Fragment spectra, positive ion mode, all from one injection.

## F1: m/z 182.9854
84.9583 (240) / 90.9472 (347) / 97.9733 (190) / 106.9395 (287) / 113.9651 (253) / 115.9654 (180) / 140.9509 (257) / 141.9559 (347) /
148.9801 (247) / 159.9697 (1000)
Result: Likely inorganic or metal-containing ion. A better scan would help confirm this. Estimated probability 0.78. tR 12.3 min.

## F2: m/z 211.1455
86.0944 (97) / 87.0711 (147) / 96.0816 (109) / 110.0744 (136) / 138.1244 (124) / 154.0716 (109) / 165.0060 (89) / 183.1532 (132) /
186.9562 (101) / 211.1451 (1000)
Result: Ion formula probably C11H19N2O2+. A better scan would help confirm this. tR 12.4 min.

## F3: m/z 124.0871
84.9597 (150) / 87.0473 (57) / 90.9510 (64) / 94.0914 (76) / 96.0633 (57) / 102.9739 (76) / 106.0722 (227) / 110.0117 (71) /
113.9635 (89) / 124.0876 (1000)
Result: Ion formula probably C6H10N3+. A better scan would help confirm this. tR 12.4 min.

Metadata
Sample origin: Escherichia coli
Mass spectrometer: maXis 4G
Preparation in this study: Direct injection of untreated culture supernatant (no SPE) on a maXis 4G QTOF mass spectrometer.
Method: direct injection, maXis 4G
Extract: untreated, no SPE
Setting: American Gut bloom isolates
Material: culture supernatant
Study: AMG Bloom Attack untreated supernatant
Tags: bloom, bacteria, cultures
Accession: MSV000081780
